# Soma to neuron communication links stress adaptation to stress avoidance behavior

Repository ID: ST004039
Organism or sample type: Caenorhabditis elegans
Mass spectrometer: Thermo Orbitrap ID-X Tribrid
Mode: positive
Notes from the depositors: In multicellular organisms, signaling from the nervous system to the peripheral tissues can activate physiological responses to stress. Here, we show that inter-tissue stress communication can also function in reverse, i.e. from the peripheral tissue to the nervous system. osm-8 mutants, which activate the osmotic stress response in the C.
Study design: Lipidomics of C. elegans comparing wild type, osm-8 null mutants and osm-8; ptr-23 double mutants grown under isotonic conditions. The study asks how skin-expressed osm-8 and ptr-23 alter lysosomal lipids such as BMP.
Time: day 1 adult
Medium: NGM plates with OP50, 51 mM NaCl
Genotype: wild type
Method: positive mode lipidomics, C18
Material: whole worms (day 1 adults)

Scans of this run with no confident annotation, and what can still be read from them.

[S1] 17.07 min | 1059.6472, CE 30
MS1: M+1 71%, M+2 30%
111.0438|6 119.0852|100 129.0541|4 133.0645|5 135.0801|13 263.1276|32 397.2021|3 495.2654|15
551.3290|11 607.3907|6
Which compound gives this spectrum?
Small ions: 135.0801 C9H11O+, 119.0852 C9H11+, 111.0438 C6H7O2+.

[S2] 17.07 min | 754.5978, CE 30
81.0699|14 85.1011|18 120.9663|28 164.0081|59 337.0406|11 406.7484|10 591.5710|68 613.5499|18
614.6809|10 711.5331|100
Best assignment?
Small ions: 85.1011 C6H13+, 81.0699 C6H9+. The spectrum may be mixed.

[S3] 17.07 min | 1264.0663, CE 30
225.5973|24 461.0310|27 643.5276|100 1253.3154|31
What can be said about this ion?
Ion formula probably C78H144NaO10+. This ion alone may not settle the call. Much of the strong signal is not assigned to this ion.

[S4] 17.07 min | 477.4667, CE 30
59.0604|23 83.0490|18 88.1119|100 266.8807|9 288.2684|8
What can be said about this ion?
Small ions: 88.1119 C5H14N+, 83.0490 C5H7O+, 59.0604 C2H7N2+. The spectrum may be mixed.

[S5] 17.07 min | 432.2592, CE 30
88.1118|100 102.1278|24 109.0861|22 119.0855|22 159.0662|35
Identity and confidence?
Small ions: 159.0662 C8H7N4+, 119.0855 C9H11+, 102.1278 C6H16N+, 88.1118 C5H14N+. The spectrum may be mixed.

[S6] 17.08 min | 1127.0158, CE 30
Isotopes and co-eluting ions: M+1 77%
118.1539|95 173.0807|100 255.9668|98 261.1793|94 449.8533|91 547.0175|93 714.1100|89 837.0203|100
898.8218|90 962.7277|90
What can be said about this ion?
Ion formula probably C68H136NO10+. This ion alone may not settle the call. Much of the strong signal is not assigned to this ion.

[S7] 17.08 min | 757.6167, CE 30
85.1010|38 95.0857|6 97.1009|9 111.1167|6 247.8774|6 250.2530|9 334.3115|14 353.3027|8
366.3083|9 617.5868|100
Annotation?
Small ions: 111.1167 C8H15+, 97.1009 C7H13+, 95.0857 C7H11+, 85.1010 C6H13+.

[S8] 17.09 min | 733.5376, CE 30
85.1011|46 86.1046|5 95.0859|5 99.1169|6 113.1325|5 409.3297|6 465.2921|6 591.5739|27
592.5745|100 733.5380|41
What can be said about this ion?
The ion is C45H74NaO6+. This ion alone may not settle the call. Much of the strong signal is not assigned to this ion. The spectrum may be mixed.

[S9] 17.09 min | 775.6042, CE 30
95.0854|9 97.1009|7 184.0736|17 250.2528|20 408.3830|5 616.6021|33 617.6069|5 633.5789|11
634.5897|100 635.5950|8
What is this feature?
The ion is C43H85NO8P+. Class: Glycerophospholipids. What was isolated is the M+1 isotope of that ion. Confidence 0.98. The spectrum may be mixed.

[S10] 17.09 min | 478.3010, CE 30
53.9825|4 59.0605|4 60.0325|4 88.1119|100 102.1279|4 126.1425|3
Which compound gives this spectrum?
Candidate ion formulas, none certain: C23H44NO9+ (61% of fragment height). Small ions: 88.1119 C5H14N+. The spectrum may be mixed.

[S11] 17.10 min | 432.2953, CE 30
59.8913|22 88.1119|100 [C5H14N+] 102.1270|24 [C6H16N+] 113.0594|22 [C6H9O2+] 159.0655|26 [C7H11O4+] 289.8657|17
Which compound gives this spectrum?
Ion formula probably C22H42NO7+. Confidence 0.72. The spectrum may be mixed.
Chance of each structure for C22H38O7 [M+NH4]+: Ascorbyl palmitate, CCCCCCCCCCCCCCCC(=O)OCC(O)C1OC(=O)C(O)=C1O (0.14) | other (0.86)

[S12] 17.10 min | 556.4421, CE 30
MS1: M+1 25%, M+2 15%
70.9898|20 89.0598|69 [C4H9O2+] 92.9775|18 95.9380|20 133.0855|100 [C6H13O3+] 371.2248|27
Identity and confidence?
Tentatively Octaethylene glycol monododecyl ether, CCCCCCCCCCCCOCCOCCOCCOCCOCCOCCOCCOCCO or a related isomer (C28H58O9, [M+NH4]+). Class: Organooxygen compounds. This scan alone may not settle the call. Confidence 0.66.
Chance of each structure for C28H58O9 [M+NH4]+: Octaethylene glycol monododecyl ether, CCCCCCCCCCCCOCCOCCOCCOCCOCCOCCOCCOCCO (0.66) | other (0.34)

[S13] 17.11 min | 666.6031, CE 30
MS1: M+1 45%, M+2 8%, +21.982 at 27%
102.1276|62 [C6H16N+] 110.0797|72 223.8344|60 367.2845|72 [C22H39O4+] 383.3157|100 [C23H43O4+] 395.3146|82 [C24H43O4+] 504.4073|68 547.4717|85
Identity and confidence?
Ion formula probably C41H80NO5+. Confidence 0.82.

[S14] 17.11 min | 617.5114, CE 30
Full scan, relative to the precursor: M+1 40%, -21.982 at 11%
71.0856|13 [C5H11+] 85.1013|10 [C6H13+] 233.1225|4 617.5085|100 [C37H70NaO5+ (precursor)]
What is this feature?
Ion formula probably C37H70NaO5+.

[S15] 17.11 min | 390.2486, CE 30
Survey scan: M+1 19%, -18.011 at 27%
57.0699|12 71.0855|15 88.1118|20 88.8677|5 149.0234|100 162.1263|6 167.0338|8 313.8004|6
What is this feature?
Small ions: 88.1118 C5H14N+, 71.0855 C5H11+, 57.0699 C4H9+.
